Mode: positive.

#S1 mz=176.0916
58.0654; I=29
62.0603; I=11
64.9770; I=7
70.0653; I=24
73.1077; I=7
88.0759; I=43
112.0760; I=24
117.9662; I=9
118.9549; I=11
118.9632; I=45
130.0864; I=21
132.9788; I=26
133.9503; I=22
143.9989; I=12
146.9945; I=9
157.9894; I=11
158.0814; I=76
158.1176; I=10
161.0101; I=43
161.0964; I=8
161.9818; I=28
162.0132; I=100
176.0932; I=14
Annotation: C7H14NO4+; most likely C7H13NO4 as [M+H]+. No structure assigned. Retention 4.0 min.

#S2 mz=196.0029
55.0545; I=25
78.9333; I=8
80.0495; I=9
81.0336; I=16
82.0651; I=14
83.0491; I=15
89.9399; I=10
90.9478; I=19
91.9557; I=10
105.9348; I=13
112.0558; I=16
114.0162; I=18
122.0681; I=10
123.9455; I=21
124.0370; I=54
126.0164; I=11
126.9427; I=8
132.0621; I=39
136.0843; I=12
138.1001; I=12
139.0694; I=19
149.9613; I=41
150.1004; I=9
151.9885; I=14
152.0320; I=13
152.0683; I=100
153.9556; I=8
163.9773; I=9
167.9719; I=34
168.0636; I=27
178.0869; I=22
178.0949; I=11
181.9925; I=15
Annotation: Reads as iron adduct ion (FeC4H12O5+). This scan alone may not settle the call. Confidence 0.95. Retention 4.0 min.

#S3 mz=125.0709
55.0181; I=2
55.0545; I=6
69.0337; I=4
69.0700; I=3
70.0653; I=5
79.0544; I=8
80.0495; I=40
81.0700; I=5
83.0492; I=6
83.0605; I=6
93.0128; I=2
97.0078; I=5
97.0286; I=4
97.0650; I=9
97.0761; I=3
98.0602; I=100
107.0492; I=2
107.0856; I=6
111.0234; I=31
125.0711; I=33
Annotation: C6H9N2O+; most likely C6H8N2O as [M+H]+. No structure assigned. Confidence 0.76. Retention 4.0 min.
Annotated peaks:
55.0545 = C4H7+ (loss of C2H2N2O)
70.0653 = C4H8N+ (loss of C2HNO)
80.0495 = C5H6N+ (loss of CH3NO)
83.0492 = C5H7O+ (loss of CH2N2)
83.0605 = C4H7N2+ (loss of C2H2O)
98.0602 = C5H8NO+ (loss of HCN)
125.0711 = C6H9N2O+ precursor

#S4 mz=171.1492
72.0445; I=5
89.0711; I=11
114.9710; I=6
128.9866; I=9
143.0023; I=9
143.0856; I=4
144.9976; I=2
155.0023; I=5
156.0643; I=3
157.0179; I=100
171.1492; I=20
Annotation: Ion formula probably C9H19N2O+. Some main peaks are unassigned, so the spectrum may be mixed. Retention 4.0 min.

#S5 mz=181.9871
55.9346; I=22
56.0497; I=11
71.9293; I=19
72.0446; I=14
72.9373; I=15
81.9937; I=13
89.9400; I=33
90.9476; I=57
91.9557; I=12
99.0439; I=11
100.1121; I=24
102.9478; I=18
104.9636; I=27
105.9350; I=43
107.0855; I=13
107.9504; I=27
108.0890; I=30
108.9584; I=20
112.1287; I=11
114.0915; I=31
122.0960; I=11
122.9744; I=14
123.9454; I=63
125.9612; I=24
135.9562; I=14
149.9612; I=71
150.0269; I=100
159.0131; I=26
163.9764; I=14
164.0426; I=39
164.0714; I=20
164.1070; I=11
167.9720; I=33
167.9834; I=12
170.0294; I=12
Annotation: Likely inorganic or metal-containing ion. Confidence 0.80. Retention 4.0 min.

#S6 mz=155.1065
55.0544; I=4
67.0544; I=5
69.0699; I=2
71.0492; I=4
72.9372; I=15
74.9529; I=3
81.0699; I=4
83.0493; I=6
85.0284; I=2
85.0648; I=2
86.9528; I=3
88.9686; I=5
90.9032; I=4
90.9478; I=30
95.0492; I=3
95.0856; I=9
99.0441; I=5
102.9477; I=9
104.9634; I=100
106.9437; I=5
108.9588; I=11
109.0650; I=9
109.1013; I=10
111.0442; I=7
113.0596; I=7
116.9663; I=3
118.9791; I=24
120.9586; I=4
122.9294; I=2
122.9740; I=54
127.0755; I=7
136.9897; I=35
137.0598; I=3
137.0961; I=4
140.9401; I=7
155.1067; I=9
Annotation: C9H15O2+; most likely C9H14O2 as [M+H]+. No structure assigned. Some main peaks are unassigned, so the spectrum may be mixed. Retention 4.0 min.

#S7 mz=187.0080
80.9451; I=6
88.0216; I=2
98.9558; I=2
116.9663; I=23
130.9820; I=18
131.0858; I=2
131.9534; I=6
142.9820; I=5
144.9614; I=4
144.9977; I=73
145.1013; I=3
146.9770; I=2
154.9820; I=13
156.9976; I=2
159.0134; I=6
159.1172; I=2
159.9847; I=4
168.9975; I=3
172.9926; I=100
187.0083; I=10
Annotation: Losses from the precursor: CH4O to 154.9820, C2H2O to 144.9977. Retention 4.0 min.

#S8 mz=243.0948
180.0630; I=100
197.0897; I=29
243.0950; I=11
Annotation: Tentatively N(6)-trifluoroacetyl-lysine, NC(CCCCNC(=O)C(F)(F)F)C(=O)O (C8H13F3N2O3, [M+H]+). Class: Carboxylic acids and derivatives. Confidence 0.64. Retention 4.0 min.
Annotated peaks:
180.0630 = C7H9F3NO+ (loss of CH5NO2)
197.0897 = C7H12F3N2O+ (loss of CH2O2)
243.0950 = C8H14F3N2O3+ precursor
Candidates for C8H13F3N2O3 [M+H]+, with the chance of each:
N(6)-trifluoroacetyl-lysine, NC(CCCCNC(=O)C(F)(F)F)C(=O)O (0.64)
not listed (0.36)

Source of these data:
Mass spectrometer: Q Exactive HF
Preparation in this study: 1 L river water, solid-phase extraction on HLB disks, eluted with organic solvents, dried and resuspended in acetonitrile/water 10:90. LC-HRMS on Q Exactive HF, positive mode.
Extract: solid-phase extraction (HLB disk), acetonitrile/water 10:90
Method: LC-HRMS Q Exactive HF, positive mode
Material: river surface water
Setting: river, Luxembourg monitoring
Dataset: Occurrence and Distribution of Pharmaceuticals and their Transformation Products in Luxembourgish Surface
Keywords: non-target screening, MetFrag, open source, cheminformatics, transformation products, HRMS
